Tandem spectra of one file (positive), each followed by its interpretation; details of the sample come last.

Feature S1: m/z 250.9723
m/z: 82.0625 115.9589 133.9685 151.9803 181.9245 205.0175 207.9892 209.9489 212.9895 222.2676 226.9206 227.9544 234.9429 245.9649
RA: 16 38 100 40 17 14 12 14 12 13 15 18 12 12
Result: Reads as inorganic or metal-containing ion. A better scan would help confirm this. Elutes at 680 s.

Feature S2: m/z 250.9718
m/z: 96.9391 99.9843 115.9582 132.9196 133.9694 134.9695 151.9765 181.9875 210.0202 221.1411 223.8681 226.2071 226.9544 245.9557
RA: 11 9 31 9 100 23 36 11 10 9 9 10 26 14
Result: Reads as inorganic or metal-containing ion. Elutes at 682 s.

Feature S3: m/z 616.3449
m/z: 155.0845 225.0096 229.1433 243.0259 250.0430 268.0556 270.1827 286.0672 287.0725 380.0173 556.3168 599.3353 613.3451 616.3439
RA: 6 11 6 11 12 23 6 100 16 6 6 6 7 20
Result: Ion C27H55NO12P+, likely [M+H]+ of C27H54NO12P; structure open. A better scan would help confirm this. Elutes at 688 s.
Annotated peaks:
- 616.3439 C27H55NO12P+ precursor
- 286.0672 C8H17NO8P+
- 270.1827 C18H24NO+
- 268.0556 C8H15NO7P+
- 155.0845 C12H11+

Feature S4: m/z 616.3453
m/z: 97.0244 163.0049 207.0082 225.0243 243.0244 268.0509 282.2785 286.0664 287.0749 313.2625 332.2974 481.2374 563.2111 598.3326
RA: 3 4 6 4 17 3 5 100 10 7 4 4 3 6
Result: Ion C27H55NO12P+, likely [M+H]+ of C27H54NO12P; structure open. Elutes at 691 s.
Annotated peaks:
- 598.3326 C27H53NO11P+ (H2O lost)
- 287.0749 C12H15O8+
- 286.0664 C8H17NO8P+
- 282.2785 C18H36NO+
- 243.0244 C6H12O8P+

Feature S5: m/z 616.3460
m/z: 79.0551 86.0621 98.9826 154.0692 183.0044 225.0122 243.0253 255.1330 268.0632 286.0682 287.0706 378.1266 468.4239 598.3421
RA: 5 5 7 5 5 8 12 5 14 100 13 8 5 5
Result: Ion C27H55NO12P+, likely [M+H]+ of C27H54NO12P; structure open. A better scan would help confirm this. Elutes at 692 s.
Annotated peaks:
- 255.1330 C10H24O5P+
- 243.0253 C6H12O8P+
- 183.0044 C4H8O6P+
- 154.0692 C4H12NO5+
- 98.9826 H4O4P+

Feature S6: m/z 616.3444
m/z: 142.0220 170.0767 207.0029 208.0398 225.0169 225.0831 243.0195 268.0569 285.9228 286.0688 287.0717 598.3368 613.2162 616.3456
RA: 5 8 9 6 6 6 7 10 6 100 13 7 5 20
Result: Ion C27H55NO12P+, likely [M+H]+ of C27H54NO12P; structure open. A better scan would help confirm this. Elutes at 694 s.
Annotated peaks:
- 616.3456 C27H55NO12P+ precursor
- 286.0688 C15H12NO5+
- 268.0569 C8H15NO7P+
- 243.0195 C13H8O3P+
- 207.0029 C6H8O6P+

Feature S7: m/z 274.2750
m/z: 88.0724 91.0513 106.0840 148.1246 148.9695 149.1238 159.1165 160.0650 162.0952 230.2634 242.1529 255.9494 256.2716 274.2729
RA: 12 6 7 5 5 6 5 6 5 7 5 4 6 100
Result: Tentative composition C16H36NO2+. A better scan would help confirm this. Elutes at 695 s.

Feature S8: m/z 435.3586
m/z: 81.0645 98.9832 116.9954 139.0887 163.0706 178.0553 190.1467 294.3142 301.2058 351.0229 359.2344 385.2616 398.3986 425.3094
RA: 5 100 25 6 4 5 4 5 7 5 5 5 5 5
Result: Tentatively Tris(2-ethylhexyl)phosphate, CCCCC(CC)COP(=O)(OCC(CC)CCCC)OCC(CC)CCCC (C24H51O4P, [M+H]+). Likely class: Organic phosphoric acids and derivatives. Elutes at 704 s.
Structure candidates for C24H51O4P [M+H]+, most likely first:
- 0.56 Tris(2-ethylhexyl)phosphate, CCCCC(CC)COP(=O)(OCC(CC)CCCC)OCC(CC)CCCC
- 0.03 didodecyl hydrogen phosphate, CCCCCCCCCCCCOP(=O)(O)OCCCCCCCCCCCC
- 0.41 other
Annotated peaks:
- 98.9832 H4O4P+

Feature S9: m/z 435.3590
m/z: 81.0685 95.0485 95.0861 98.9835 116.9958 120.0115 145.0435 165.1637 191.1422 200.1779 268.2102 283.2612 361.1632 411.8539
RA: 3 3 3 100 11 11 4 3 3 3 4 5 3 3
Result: Ion C24H52O4P+, likely [M+H]+ of C24H51O4P; structure open. Likely class: Organic phosphoric acids and derivatives. Elutes at 705 s.
Structure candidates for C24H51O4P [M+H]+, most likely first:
- 0.30 Tris(2-ethylhexyl)phosphate, CCCCC(CC)COP(=O)(OCC(CC)CCCC)OCC(CC)CCCC
- 0.05 dodecyl dihexyl phosphate, CCCCCCCCCCCCOP(=O)(OCCCCCC)OCCCCCC
- 0.65 other
Annotated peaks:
- 98.9835 H4O4P+

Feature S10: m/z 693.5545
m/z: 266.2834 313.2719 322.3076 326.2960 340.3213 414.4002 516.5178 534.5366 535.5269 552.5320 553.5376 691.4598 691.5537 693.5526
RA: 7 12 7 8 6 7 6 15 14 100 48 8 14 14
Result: Tentative composition C37H78N2O7P+. Elutes at 707 s.
Annotated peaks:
- 693.5526 C37H78N2O7P+ precursor
- 552.5320 C35H70NO3+
- 322.3076 C21H40NO+
- 313.2719 C19H37O3+
- 266.2834 C18H36N+

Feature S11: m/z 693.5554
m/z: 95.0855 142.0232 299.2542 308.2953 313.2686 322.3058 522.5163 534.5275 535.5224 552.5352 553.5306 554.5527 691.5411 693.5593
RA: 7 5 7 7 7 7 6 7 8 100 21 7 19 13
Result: Probably PE-Cer 35:0;O3, C37H77N2O7P, as [M+H]+. A better scan would help confirm this. Elutes at 708 s.
Annotated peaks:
- 95.0855 C7H11+

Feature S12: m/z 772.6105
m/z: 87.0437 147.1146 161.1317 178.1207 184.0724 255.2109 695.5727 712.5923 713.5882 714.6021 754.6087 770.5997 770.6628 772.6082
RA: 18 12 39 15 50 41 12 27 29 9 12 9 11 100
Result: By mass alone: 161.1317 C12H17+, 87.0437 C4H7O2+. Elutes at 712 s.

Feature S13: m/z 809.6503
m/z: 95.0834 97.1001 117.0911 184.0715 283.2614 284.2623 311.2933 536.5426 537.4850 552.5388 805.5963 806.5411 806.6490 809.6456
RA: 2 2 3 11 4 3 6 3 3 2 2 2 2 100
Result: By mass alone: 117.0911 C6H13O2+, 97.1001 C7H13+. Elutes at 713 s.

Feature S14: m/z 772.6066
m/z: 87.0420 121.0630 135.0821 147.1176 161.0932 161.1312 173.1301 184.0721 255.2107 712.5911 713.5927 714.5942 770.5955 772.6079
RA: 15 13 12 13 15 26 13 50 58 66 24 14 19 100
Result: By mass alone: 161.1312 C12H17+. Elutes at 714 s.

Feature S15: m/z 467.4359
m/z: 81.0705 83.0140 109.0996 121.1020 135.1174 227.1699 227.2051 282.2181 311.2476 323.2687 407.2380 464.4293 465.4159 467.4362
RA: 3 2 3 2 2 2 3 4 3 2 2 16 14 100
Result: By mass alone: 109.0996 C8H13+. Elutes at 716 s.

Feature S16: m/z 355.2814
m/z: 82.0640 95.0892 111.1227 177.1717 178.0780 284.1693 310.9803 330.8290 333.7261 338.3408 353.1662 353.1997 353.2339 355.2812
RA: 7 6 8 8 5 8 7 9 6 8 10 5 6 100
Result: By mass alone: 82.0640 C5H8N+. Elutes at 717 s.

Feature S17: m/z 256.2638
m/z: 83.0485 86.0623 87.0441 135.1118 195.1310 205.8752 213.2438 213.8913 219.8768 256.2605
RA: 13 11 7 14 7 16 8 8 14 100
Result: Ion formula C16H34NO+; adduct and structure open. A better scan would help confirm this. Elutes at 726 s.

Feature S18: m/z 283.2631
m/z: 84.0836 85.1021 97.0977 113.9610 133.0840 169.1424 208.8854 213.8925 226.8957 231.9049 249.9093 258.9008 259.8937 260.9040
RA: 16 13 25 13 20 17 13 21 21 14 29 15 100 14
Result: Tentative composition C18H35O2+. Much of the strong signal is not assigned to this ion. Elutes at 752 s.

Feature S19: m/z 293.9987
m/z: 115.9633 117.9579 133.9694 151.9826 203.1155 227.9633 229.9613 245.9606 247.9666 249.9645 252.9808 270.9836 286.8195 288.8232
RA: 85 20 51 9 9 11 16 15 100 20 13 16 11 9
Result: Reads as inorganic or metal-containing ion. Elutes at 758 s.

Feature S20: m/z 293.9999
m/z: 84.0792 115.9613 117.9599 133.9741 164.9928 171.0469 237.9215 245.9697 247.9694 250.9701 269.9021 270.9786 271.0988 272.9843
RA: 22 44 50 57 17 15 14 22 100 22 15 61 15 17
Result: Reads as inorganic or metal-containing ion. Elutes at 759 s.

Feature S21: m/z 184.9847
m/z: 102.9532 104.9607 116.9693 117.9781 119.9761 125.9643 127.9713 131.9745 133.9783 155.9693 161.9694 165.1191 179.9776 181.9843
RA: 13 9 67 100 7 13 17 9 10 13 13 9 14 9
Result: Reads as inorganic or metal-containing ion. Elutes at 759 s.

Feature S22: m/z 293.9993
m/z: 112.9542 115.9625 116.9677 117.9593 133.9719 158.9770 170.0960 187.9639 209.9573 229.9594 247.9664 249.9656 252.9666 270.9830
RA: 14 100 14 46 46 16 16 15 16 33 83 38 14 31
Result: Reads as inorganic or metal-containing ion. Elutes at 760 s.

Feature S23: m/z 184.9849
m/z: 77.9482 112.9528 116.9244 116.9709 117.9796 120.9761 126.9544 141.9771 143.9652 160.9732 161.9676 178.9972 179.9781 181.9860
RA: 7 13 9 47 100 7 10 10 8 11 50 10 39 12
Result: Reads as inorganic or metal-containing ion. Elutes at 761 s.

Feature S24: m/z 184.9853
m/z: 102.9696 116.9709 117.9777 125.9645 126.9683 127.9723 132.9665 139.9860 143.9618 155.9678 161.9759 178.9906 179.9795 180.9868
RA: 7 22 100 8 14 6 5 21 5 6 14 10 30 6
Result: Reads as inorganic or metal-containing ion. Elutes at 762 s.

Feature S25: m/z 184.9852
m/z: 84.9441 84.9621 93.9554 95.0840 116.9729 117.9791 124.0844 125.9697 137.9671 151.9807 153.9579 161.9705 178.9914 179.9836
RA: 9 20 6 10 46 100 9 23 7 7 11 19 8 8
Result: Reads as inorganic or metal-containing ion. Elutes at 763 s.

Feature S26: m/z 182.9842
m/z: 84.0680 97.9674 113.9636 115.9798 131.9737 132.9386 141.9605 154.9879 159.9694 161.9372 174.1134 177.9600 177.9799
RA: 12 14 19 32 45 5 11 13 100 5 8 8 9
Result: Reads as inorganic or metal-containing ion. Elutes at 770 s.

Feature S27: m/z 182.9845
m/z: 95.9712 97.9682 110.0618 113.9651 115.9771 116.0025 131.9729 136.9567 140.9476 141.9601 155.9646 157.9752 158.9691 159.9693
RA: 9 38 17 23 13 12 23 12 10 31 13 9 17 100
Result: Reads as inorganic or metal-containing ion. Elutes at 773 s.

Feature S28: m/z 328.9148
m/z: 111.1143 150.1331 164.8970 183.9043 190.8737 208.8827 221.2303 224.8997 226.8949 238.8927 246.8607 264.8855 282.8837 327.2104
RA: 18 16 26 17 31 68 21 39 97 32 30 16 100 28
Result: Reads as inorganic or metal-containing ion. Elutes at 775 s.

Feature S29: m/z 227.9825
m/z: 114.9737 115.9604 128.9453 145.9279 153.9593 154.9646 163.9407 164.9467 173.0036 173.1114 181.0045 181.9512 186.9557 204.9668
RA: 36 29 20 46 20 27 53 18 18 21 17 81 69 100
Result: Reads as inorganic or metal-containing ion. Elutes at 776 s.

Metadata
Organism: Homo sapiens
Acquired on: maXis
Preparation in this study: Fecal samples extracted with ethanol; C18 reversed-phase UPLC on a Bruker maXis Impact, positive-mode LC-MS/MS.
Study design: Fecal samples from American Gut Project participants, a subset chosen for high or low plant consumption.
Extract: ethanol
Method: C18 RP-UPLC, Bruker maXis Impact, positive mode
Material: feces
Data set: AGP high/low plant consumption subset
